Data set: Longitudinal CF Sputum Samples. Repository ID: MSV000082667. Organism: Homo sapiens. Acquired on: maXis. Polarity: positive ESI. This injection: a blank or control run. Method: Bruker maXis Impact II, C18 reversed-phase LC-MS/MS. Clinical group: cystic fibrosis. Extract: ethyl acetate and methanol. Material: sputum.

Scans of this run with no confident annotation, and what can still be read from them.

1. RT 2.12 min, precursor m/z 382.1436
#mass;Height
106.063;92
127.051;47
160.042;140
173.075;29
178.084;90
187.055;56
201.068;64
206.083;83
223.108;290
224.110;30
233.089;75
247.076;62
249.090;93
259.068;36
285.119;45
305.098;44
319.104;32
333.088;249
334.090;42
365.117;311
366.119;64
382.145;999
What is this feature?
C17H24N3O5S+; most likely C17H23N3O5S as [M+H]+. No structure assigned. Class: Carboxylic acids and derivatives.
Assigned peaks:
- m/z 382.145 C17H24N3O5S+ precursor
- m/z 365.117 C17H21N2O5S+
- m/z 333.088 C16H17N2O4S+
- m/z 249.090 C9H17N2O4S+
- m/z 247.076 C9H15N2O4S+
- m/z 233.089 C12H13N2O3+
- m/z 206.083 C8H16NO3S+
- m/z 173.075 C7H13N2OS+
- m/z 160.042 C6H10NO2S+
- m/z 127.051 C5H7N2O2+
Ranked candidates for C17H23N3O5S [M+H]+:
- COC(=O)C(NC(=O)C(N)c1ccccc1)C1NC(C(=O)O)C(C)(C)S1 (in silico) (8%)
- CC1(C)SC(CC(NC(=O)C(N)c2ccccc2)C(=O)O)NC1C(=O)O (5%)
- not listed (87%)

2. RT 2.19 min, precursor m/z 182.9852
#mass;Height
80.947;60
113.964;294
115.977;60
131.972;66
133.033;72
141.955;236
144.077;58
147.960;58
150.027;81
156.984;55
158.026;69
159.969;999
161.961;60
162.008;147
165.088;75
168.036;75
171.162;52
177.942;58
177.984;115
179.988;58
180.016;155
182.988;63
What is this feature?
Reads as inorganic or metal-containing ion. This scan alone may not settle the call.

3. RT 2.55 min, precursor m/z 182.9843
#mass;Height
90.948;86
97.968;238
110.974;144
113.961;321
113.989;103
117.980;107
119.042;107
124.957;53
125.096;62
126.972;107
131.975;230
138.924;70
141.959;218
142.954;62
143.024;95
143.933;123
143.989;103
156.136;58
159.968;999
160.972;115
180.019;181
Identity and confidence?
Reads as inorganic or metal-containing ion.

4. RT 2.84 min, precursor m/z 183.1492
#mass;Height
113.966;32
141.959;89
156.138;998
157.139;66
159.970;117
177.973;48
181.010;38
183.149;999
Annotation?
C10H19N2O+; most likely C10H18N2O as [M+H]+. No structure assigned. This scan alone may not settle the call.
Assigned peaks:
- m/z 183.149 C10H19N2O+ precursor
- m/z 156.138 C9H18NO+

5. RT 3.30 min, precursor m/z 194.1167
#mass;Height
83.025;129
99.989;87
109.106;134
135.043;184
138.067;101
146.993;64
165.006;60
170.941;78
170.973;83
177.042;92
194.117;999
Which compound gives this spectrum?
Ion formula probably C11H16NO2+.

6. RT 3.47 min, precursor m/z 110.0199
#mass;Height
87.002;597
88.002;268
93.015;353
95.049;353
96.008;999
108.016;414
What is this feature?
Reads as magnesium adduct ion (MgC2H7O2Na+). This scan alone may not settle the call.

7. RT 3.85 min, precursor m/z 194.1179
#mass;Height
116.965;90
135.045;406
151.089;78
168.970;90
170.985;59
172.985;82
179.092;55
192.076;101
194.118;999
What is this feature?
Ion formula probably C11H16NO2+.

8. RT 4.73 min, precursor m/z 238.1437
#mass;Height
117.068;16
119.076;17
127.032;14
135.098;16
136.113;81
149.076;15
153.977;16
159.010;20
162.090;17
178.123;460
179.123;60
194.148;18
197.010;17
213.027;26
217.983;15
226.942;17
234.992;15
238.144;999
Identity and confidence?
C13H20NO3+; most likely C13H19NO3 as [M+H]+. No structure assigned. This scan alone may not settle the call.
Assigned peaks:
- m/z 238.144 C13H20NO3+ precursor
- m/z 178.123 C11H16NO+
- m/z 136.113 C9H14N+
